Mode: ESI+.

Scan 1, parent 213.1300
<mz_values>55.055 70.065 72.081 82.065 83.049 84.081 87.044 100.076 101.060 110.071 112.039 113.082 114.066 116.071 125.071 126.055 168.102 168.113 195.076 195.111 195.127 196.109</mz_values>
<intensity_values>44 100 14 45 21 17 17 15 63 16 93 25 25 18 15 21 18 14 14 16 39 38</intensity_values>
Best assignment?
Small ions: 83.049 C5H7O+, 55.055 C4H7+. Elutes at 25 s.

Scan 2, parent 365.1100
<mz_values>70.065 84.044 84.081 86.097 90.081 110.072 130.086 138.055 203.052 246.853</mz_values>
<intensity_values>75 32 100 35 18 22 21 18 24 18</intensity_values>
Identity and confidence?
Small ions: 130.086 C6H12NO2+, 86.097 C5H12N+, 84.081 C5H10N+, 84.044 C4H6NO+, 70.065 C4H8N+. Often a marker: 86.097 (leucine or isoleucine immonium), 84.081 (lysine or pipecolate immonium), 84.044 (glutamate or glutamine fragment); isomers are possible. Ranked ion formulas (unconfirmed): C18H16F3N2O3+ (score 0.08, explains 77%). Elutes at 26 s.

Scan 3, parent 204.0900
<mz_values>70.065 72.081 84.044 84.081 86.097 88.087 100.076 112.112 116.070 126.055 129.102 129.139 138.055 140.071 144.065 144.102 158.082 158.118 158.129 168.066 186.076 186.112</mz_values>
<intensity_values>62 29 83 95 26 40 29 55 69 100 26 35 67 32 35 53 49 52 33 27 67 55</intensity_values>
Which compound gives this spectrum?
Small ions: 138.055 C7H8NO2+, 112.112 C7H14N+, 84.081 C5H10N+, 84.044 C4H6NO+, 70.065 C4H8N+. Often a marker: 84.081 (lysine or pipecolate immonium), 84.044 (glutamate or glutamine fragment), 70.065 (proline immonium); isomers are possible. Elutes at 25 s.

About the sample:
Organism: Rattus
Mass spectrometer: Q Exactive
Preparation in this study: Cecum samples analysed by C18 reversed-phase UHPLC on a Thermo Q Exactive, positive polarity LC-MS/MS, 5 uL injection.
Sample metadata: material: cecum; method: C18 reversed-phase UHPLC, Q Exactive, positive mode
Dataset: SEED - Rat Cecum
Keywords: SEED, CMI, rat, cecum
